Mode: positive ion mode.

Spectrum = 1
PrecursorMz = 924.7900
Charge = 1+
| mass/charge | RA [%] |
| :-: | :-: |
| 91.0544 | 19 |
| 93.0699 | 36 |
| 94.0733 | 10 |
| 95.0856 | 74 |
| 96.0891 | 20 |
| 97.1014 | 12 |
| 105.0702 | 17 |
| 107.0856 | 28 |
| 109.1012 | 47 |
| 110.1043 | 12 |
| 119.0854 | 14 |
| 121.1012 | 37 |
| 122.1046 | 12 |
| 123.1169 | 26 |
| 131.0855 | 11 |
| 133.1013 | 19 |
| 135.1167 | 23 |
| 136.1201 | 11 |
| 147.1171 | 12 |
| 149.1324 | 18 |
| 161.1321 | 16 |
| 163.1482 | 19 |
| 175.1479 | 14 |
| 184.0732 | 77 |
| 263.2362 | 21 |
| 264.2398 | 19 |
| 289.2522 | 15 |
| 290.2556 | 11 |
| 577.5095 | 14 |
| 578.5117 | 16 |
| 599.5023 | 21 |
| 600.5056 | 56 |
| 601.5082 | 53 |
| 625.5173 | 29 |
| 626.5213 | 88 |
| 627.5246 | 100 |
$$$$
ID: By mass alone: 163.1482 C12H19+, 149.1324 C11H17+, 147.1171 C11H15+, 135.1167 C10H15+, 133.1013 C10H13+, 131.0855 C10H11+, 123.1169 C9H15+, 121.1012 C9H13+, 119.0854 C9H11+, 109.1012 C8H13+, 107.0856 C8H11+, 105.0702 C8H9+, 97.1014 C7H13+, 95.0856 C7H11+, 93.0699 C7H9+, 91.0544 C7H7+. Eluted at 4171 s.

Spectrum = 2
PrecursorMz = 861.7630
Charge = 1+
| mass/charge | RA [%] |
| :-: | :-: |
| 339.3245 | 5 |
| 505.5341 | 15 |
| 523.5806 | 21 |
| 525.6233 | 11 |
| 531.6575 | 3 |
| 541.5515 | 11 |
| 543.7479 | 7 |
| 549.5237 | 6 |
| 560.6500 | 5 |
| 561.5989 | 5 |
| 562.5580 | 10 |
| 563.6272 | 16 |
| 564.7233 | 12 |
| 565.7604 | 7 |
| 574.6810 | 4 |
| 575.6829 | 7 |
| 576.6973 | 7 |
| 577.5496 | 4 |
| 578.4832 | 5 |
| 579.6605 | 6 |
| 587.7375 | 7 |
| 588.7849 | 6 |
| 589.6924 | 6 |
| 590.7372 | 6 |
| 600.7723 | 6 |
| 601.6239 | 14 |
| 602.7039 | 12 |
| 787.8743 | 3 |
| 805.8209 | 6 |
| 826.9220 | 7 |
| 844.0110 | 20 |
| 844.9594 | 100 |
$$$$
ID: Ion formula probably C53H101N2O6+. This ion alone may not settle the call. Eluted at 4179 s.

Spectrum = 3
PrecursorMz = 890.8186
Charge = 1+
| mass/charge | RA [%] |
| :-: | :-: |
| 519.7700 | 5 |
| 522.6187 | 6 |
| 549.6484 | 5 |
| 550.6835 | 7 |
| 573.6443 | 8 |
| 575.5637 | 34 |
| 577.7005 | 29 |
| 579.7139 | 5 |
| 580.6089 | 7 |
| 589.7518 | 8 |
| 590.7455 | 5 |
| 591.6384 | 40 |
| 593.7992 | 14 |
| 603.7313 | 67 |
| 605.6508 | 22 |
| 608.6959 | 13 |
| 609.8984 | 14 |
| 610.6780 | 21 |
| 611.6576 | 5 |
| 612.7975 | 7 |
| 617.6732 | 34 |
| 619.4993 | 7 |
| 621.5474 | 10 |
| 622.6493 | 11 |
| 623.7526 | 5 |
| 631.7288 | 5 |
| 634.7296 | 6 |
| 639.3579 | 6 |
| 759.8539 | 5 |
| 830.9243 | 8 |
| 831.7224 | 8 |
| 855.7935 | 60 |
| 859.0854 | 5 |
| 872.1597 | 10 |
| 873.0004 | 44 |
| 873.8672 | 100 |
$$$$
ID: Ion formula probably C56H108NO6+. Eluted at 4182 s.

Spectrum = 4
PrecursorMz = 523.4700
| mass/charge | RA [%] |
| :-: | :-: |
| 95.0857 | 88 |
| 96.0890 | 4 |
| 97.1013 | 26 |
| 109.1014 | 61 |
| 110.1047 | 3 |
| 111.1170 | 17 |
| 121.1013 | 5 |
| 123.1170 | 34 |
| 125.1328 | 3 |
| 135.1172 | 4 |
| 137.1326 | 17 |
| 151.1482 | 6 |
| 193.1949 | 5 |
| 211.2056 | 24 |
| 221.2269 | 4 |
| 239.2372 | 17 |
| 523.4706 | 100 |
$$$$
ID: Ion formula probably C33H63O4+. Eluted at 4182 s.
Fragment ions: 95.0857 = C7H11+ | 97.1013 = C7H13+ | 109.1014 = C8H13+ | 111.1170 = C8H15+ | 121.1013 = C9H13+ | 123.1170 = C9H15+ | 135.1172 = C10H15+ | 137.1326 = C10H17+ | 151.1482 = C11H19+ | 193.1949 = C14H25+ | 211.2056 = C14H27O+ | 239.2372 = C16H31O+ | 523.4706 = C33H63O4+ (precursor)

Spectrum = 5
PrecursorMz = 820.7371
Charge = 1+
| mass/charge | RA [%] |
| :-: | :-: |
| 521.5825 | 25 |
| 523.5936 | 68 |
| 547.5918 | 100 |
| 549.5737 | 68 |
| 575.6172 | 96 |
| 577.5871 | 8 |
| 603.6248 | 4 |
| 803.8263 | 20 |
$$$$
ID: Ion formula C51H98NO6+; adduct and structure open. A better scan would help confirm this. Eluted at 4187 s.

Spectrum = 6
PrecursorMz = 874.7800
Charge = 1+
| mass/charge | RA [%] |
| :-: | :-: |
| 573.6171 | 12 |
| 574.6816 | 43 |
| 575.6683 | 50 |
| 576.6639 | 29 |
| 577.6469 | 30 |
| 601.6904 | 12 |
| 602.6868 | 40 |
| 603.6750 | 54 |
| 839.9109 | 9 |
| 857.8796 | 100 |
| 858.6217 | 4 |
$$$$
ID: Ion formula C55H104NO6+; adduct and structure open. A better scan would help confirm this. Eluted at 4190 s.

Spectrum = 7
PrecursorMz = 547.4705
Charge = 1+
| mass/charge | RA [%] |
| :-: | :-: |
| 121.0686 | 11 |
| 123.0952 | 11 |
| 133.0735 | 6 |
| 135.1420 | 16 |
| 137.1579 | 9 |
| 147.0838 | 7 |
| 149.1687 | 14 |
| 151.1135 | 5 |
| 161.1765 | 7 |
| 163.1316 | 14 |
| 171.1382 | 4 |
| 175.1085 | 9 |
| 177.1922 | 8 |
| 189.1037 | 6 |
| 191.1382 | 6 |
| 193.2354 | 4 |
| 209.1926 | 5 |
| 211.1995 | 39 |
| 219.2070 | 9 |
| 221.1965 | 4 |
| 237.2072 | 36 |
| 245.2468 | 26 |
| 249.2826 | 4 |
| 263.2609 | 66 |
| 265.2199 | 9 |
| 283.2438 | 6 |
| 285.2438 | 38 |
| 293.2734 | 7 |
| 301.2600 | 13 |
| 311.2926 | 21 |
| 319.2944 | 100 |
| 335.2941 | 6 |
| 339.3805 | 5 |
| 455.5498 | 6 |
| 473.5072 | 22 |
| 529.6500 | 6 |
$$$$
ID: Ion formula C35H63O4+; adduct and structure open. A better scan would help confirm this. Eluted at 4190 s.

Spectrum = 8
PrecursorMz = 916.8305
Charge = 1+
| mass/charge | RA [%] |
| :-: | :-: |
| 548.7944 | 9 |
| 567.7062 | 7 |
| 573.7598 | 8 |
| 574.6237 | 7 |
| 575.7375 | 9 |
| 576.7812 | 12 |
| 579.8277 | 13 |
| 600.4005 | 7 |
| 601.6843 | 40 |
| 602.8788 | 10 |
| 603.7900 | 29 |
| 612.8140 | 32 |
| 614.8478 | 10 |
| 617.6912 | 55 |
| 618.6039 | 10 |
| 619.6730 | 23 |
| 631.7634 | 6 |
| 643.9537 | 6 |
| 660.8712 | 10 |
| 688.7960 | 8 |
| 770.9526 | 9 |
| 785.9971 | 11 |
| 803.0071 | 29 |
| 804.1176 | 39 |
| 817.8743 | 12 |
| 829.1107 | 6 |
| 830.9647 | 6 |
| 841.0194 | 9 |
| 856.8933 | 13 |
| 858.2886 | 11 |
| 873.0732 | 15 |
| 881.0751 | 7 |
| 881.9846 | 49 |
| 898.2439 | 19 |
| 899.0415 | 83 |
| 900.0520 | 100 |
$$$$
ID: Ion formula probably C58H110NO6+. Eluted at 4190 s.

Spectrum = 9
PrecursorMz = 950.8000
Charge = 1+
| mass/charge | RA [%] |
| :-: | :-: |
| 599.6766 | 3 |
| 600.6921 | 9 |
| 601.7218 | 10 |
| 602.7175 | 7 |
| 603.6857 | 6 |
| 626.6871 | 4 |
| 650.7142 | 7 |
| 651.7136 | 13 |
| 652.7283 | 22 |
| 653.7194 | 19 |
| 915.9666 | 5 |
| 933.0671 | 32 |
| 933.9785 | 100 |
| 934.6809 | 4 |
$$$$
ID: Ion formula probably C57H108NO9+. A better scan would help confirm this. Some main peaks are unassigned, so the spectrum may be mixed. Eluted at 4191 s.

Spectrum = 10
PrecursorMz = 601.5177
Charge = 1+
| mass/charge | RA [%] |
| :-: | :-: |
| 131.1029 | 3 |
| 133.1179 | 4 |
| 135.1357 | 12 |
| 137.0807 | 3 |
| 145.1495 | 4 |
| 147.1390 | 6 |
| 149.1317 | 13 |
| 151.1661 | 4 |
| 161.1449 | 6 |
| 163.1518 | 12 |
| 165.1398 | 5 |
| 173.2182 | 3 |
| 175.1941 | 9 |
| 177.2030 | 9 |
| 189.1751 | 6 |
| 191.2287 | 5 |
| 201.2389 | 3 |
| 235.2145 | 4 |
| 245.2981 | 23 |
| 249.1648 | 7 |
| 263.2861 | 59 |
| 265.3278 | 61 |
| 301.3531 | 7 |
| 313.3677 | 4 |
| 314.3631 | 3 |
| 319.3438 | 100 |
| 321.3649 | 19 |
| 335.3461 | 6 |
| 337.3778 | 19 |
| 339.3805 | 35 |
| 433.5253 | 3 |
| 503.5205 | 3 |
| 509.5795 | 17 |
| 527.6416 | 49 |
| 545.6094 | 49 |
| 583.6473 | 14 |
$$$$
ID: Ion formula probably C39H69O4+. A better scan would help confirm this. Eluted at 4192 s.

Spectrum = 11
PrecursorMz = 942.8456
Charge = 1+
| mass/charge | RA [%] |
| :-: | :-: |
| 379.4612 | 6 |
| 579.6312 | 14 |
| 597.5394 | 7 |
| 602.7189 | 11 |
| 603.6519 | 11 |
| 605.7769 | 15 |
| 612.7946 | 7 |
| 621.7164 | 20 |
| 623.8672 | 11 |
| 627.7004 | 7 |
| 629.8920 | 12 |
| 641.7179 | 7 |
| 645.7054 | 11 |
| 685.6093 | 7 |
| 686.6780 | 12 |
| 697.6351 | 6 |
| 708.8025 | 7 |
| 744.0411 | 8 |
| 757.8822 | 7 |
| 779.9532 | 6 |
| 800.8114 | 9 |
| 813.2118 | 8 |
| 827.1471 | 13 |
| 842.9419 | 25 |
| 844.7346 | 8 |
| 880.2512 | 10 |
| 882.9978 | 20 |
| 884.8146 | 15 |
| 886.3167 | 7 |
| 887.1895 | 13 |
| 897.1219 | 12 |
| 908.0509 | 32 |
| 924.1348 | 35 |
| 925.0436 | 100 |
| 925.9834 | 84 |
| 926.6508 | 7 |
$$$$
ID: Ion formula probably C60H112NO6+. Some main peaks are unassigned, so the spectrum may be mixed. Eluted at 4198 s.

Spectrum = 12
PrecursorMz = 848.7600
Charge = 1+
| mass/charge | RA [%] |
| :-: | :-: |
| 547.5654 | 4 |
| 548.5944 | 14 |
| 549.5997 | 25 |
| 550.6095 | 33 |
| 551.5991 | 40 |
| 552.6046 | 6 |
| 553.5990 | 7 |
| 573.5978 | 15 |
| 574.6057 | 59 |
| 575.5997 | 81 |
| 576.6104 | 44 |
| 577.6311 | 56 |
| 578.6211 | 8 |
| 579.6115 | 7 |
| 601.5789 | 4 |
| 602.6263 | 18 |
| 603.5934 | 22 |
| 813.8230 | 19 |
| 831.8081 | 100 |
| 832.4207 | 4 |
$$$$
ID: Ion formula probably C53H100NO6+. What was isolated is the M+2 isotope of that ion. Confidence 0.67. Eluted at 4201 s.

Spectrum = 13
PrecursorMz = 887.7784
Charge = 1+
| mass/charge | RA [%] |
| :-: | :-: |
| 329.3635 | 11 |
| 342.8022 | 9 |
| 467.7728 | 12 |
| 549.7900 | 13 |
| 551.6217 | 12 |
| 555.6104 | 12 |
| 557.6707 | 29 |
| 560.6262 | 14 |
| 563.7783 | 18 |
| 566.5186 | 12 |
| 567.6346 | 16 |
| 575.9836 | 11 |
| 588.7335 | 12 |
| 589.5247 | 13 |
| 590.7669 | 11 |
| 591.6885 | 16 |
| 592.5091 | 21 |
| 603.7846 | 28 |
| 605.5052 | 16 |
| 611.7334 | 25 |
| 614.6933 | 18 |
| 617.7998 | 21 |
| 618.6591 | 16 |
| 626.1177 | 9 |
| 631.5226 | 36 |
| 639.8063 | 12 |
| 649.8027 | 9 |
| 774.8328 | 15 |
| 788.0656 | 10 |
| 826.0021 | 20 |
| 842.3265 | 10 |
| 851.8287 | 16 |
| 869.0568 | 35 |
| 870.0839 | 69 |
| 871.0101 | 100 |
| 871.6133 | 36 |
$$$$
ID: Ion formula probably C55H103N2O6+. This ion alone may not settle the call. Eluted at 4201 s.

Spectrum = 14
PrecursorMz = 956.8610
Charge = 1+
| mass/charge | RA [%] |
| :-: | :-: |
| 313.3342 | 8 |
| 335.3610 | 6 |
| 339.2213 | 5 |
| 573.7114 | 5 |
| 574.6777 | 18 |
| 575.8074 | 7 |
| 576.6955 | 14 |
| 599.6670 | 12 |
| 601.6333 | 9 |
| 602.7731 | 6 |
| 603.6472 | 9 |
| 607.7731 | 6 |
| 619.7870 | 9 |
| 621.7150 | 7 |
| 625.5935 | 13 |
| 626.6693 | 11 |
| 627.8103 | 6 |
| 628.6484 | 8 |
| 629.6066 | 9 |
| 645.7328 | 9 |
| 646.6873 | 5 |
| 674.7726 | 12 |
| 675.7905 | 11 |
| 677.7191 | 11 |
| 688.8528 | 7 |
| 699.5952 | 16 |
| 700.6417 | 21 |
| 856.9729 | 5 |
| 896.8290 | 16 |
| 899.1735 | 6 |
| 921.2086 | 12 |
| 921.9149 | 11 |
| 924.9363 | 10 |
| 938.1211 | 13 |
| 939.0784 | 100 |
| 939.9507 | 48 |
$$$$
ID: Ion formula probably C61H114NO6+. Eluted at 4202 s.

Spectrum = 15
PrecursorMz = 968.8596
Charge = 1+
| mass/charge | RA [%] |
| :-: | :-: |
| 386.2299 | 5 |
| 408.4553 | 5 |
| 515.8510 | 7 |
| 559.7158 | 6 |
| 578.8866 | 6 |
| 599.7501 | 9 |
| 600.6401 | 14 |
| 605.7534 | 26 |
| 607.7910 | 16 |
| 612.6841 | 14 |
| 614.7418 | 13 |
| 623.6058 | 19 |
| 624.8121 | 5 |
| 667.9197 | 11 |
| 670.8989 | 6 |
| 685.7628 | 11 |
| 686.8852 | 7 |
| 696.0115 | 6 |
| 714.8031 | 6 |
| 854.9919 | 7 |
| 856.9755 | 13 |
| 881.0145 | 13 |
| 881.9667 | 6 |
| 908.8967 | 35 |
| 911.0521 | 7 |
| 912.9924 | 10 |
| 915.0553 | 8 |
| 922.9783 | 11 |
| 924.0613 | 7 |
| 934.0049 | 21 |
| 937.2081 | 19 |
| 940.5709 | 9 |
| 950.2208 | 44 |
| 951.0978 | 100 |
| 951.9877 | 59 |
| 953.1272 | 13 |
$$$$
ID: Ion formula probably C62H114NO6+. Eluted at 4207 s.

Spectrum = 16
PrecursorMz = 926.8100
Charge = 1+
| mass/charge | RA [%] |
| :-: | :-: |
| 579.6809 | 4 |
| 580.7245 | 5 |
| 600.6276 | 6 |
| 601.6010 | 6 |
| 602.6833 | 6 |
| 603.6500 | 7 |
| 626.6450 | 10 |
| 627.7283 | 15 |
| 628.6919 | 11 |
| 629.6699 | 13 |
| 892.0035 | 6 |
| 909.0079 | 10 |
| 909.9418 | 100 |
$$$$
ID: Ion formula probably C59H106NO6+. What was isolated is the M+2 isotope of that ion. Eluted at 4213 s.

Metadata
Species: Mus musculus; MERS coronavirus
Mass spectrometer: LTQ Orbitrap Velos
Preparation in this study: MPLEx chloroform/methanol extraction of lung homogenate; lipid (organic) phase analysed by LC-MS/MS on an LTQ Orbitrap Velos, positive mode, HSS T3 column.
Dose: 5x10^4 pfu
Treatment: icMERS-CoV MA1 infection, 5x10^4 pfu
Strain: C57BL/6J-hDPP4
Method: lipidomics LC-MS/MS positive mode, LTQ Orbitrap Velos, HSS T3
Material: lung
Time: day 2
Study: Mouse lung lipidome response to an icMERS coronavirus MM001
